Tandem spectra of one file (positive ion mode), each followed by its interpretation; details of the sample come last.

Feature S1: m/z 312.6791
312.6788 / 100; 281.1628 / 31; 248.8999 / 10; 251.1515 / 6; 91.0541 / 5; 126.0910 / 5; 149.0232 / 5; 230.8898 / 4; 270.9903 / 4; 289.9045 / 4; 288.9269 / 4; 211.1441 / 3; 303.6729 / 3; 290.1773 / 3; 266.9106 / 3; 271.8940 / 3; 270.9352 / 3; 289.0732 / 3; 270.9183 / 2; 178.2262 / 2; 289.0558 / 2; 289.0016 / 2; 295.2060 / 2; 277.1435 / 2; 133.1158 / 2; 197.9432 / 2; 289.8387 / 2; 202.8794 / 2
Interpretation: By mass alone: 91.0541 C7H7+. Formula: undetermined. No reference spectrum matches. Energy setting: 10.

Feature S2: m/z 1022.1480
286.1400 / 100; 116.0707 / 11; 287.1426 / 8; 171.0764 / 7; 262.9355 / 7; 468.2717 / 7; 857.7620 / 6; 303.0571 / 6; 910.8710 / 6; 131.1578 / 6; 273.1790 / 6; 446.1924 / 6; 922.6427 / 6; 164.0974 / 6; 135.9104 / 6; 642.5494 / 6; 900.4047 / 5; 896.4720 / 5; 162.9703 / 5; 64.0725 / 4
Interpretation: By mass alone: 171.0764 C7H11N2O3+, 116.0707 C5H10NO2+. Formula: undetermined. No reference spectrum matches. Energy setting: 20.

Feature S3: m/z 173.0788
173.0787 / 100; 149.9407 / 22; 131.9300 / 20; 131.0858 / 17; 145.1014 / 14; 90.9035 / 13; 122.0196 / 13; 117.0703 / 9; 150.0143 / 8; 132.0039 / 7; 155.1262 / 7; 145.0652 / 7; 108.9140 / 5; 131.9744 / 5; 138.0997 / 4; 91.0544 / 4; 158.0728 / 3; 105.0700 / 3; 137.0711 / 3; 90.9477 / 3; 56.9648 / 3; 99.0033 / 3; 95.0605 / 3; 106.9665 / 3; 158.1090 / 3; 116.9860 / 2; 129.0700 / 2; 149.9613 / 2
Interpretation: Ion formula probably C6H14NaO4+. The call may need more than this one scan. Energy setting: 25.

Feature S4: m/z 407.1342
231.1018 / 100 (C14H15O3+); 273.0604 / 3; 304.0576 / 3; 231.0656 / 3; 291.0706 / 3; 179.0018 / 2; 180.0052 / 2; 155.8037 / 2
Interpretation: Ion formula probably C20H23O9+. (p = 0.59). Energy setting: 40.
Ranked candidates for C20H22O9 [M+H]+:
  O=C(O)C1OC(Oc2ccc3c4c(c(=O)oc3c2)CCCCC4)C(O)C(O)C1O (31%)
  other (69%)

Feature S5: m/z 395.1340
219.1016 / 100 (C13H15O3+); 236.1226 / 6; 177.0912 / 6 (C11H13O2+); 100.0758 / 5; 235.1191 / 5; 162.0675 / 2
Interpretation: C19H23O9+; most likely C19H22O9 as [M+H]+. No structure assigned. Likely class: Organooxygen compounds. (p = 0.71). Energy setting: 40.

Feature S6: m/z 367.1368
191.1044 / 100 (C10H16NaO2+); 303.0251 / 15; 145.1012 / 11 (C11H13+); 191.0701 / 8 (C11H11O3+); 367.1367 / 6 (C16H24NaO8+ precursor); 131.0857 / 6 (C10H11+); 265.0547 / 4; 109.1011 / 4 (C8H13+); 173.0965 / 4 (C12H13O+); 121.0646 / 4 (C8H9O+); 197.9878 / 4; 144.0807 / 4; 158.8074 / 4; 119.0855 / 3; 85.0284 / 3; 88.0218 / 3; 141.0183 / 3; 309.0172 / 3; 114.0660 / 3; 140.8749 / 3; 197.0147 / 3; 145.0648 / 3; 158.9878 / 3; 228.1373 / 3; 157.1898 / 3; 122.0891 / 3; 230.9981 / 3; 317.9452 / 3
Interpretation: Ion formula probably C16H24NaO8+. (p = 0.69). Energy setting: 40.

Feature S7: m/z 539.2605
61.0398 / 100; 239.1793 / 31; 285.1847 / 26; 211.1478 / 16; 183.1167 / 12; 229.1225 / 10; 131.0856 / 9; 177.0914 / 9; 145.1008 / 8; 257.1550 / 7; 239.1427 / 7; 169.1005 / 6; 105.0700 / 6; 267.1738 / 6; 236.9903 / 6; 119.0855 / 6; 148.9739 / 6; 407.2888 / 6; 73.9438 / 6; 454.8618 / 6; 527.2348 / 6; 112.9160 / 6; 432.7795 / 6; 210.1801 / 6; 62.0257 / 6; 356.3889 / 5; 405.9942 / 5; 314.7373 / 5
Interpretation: By mass alone: 131.0856 C10H11+, 119.0855 C9H11+, 105.0700 C8H9+. Formula: undetermined. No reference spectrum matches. Energy setting: 50.

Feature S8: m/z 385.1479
209.1154 / 100 (C10H18NaO3+); 208.1333 / 12; 209.1372 / 11; 203.0704 / 11 (C12H11O3+); 199.0219 / 10 (C6H8NaO6+); 385.1469 / 8 (C16H26NaO9+ precursor); 191.1177 / 6; 191.1427 / 6 (C13H19O+); 114.0664 / 6; 131.0859 / 6 (C10H11+); 379.9385 / 6; 191.1069 / 5 (C12H15O2+); 136.0485 / 5; 283.0275 / 5; 105.0702 / 5 (C8H9+); 81.0336 / 5 (C5H5O+); 209.1532 / 5 (C13H21O2+); 353.4133 / 5; 173.1331 / 5 (C13H17+); 217.0303 / 5; 89.0234 / 5 (C3H5O3+); 255.1492 / 4; 278.8624 / 4; 91.0544 / 4 (C7H7+); 121.1008 / 4 (C9H13+); 149.0961 / 4 (C10H13O+); 69.9200 / 4; 97.1017 / 4 (C7H13+)
Interpretation: C16H26NaO9+; most likely C16H26O9 as [M+Na]+. No structure assigned. This scan alone may not settle the call. (p = 0.91). Energy setting: 30.

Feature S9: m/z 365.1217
189.0891 / 100 (C10H14NaO2+); 365.1241 / 19 (C16H22NaO8+ precursor); 199.0220 / 12 (C6H8NaO6+); 178.2267 / 11; 171.0783 / 5 (C10H12NaO+); 217.0322 / 5 (C6H10NaO7+); 267.0541 / 4; 188.0708 / 4; 191.0702 / 4; 283.1377 / 4; 305.7917 / 4; 171.1177 / 3; 316.8405 / 3; 115.1209 / 3; 342.8411 / 3; 161.0969 / 3; 57.9436 / 3; 277.7235 / 3; 107.1024 / 3; 218.8755 / 2; 159.1181 / 2
Interpretation: Ion formula probably C16H22NaO8+. This scan alone may not settle the call. (p = 0.79). Energy setting: 30.

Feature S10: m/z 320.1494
182.1177 / 100 (C10H16NO2+); 320.1493 / 40 (C17H22NO5+ precursor); 136.0759 / 13 (C8H10NO+); 278.0560 / 3; 297.0877 / 2
Interpretation: Ion formula probably C17H22NO5+. Likely class: Benzene and substituted derivatives. (p = 0.53). Energy setting: 20.
Ranked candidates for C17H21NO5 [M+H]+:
  COC(=O)C1C(OC(=O)c2cccc(O)c2)CC2CCC1N2C (16%)
  COC(=O)C1C(OC(=O)c2ccc(O)cc2)CC2CCC1N2C (5%)
  other (79%)

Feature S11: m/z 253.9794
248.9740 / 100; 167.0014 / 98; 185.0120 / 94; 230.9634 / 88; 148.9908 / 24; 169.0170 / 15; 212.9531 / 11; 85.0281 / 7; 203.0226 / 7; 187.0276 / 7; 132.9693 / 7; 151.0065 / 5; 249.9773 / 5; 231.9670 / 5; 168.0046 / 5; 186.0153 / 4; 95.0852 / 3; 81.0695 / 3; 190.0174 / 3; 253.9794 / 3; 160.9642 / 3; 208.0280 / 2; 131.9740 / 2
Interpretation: Reads as metal adduct ion. (p = 0.60). Energy setting: 25.

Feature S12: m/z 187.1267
187.1266 / 100 (C9H19N2S+ precursor); 88.0219 / 55 (C3H6NS+); 119.9755 / 26; 158.9883 / 13; 168.9725 / 10; 163.9650 / 9; 83.0858 / 6 (C6H11+); 163.9406 / 5; 145.9546 / 3; 141.9837 / 3; 142.0686 / 3 (C7H12NS+); 101.9650 / 3; 105.0482 / 3 (C3H9N2S+); 100.9673 / 2; 159.0807 / 2; 114.9716 / 2; 163.0030 / 2; 131.0857 / 2; 118.9675 / 2; 181.9512 / 2; 162.9675 / 2; 164.0064 / 2; 145.1015 / 2; 145.0649 / 1; 159.1171 / 1; 162.9916 / 1; 127.0584 / 1; 84.9599 / 1
Interpretation: Ion formula probably C9H19N2S+. The call may need more than this one scan. (p = 0.67). Energy setting: 15.
Ranked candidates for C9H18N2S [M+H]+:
  3-cyclohexyl-1,1-dimethylthiourea, CN(C)C(=S)NC1CCCCC1 (34%)
  other (66%)

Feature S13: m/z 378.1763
167.1069 / 100 (C10H15O2+); 335.1241 / 38; 121.1013 / 35 (C9H13+); 185.1174 / 30 (C10H17O3+); 291.1341 / 24; 123.1171 / 22 (C9H15+); 336.0757 / 21; 136.0485 / 18; 325.1286 / 15 (C16H21O7+); 149.0960 / 13 (C10H13O+); 343.1393 / 12 (C16H23O8+); 318.0648 / 10; 337.0364 / 9; 203.1102 / 9; 139.1116 / 8 (C9H15O+); 175.0868 / 6; 361.1327 / 6; 264.9191 / 5
Interpretation: C16H28NO9+; most likely C16H24O9 as [M+NH4]+. No structure assigned. (p = 0.77). Energy setting: 15.

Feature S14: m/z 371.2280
89.0599 / 100 (C4H9O2+); 133.0861 / 42 (C6H13O3+); 195.0994 / 28; 190.0581 / 12; 291.1420 / 12; 189.0547 / 8; 270.0777 / 6; 270.0146 / 6; 102.0914 / 5; 144.0807 / 5; 228.1230 / 5; 87.0440 / 5 (C4H7O2+); 84.0809 / 4; 296.0922 / 4; 195.1128 / 4; 343.0378 / 4; 269.0114 / 3; 292.1547 / 3; 177.1121 / 2; 311.1159 / 2; 269.0747 / 2
Interpretation: Ion formula probably C16H35O9+. This scan alone may not settle the call. (p = 0.79). Energy setting: 30.

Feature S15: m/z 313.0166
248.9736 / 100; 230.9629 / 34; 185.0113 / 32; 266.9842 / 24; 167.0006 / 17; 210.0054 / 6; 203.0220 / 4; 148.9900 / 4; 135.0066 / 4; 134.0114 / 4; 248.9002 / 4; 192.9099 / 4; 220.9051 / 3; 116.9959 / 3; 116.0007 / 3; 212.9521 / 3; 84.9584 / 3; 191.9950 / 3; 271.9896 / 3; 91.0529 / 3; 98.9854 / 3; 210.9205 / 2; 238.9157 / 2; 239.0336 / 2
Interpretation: Reads as metal adduct ion. (p = 0.55). Energy setting: 30.

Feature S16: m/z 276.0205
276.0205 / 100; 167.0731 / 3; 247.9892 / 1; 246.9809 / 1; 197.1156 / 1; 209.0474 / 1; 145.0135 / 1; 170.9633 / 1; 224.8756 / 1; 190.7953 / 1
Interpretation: Losses from the precursor: C2H4 to 247.9892. Formula: undetermined. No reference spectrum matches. Energy setting: 30.

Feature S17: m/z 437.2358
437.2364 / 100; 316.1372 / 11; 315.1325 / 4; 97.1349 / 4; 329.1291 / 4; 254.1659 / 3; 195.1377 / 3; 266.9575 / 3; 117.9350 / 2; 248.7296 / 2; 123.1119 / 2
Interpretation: Ion formula probably C18H38NaO10+. This ion alone may not settle the call. Energy setting: 10.

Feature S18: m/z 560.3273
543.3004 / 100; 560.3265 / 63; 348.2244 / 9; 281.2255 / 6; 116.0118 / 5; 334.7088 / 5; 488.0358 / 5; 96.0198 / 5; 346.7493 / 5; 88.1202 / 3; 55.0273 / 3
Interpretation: Losses from the precursor: NH3 to 543.3004. By mass alone: 96.0198 C3H2N3O+. Formula: undetermined. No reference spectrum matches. Energy setting: 10.

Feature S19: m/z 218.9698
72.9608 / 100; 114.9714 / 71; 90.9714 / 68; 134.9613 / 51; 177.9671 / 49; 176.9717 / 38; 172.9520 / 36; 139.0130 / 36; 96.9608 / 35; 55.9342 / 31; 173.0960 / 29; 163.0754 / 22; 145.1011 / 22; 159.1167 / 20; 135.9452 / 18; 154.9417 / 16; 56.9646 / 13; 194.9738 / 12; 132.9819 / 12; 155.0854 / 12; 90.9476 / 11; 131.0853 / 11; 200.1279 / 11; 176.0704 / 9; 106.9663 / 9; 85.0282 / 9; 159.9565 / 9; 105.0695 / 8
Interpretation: Reads as inorganic or metal-containing ion. (p = 0.65). Energy setting: 30.

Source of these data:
Source given for the study: Homo sapiens
Project: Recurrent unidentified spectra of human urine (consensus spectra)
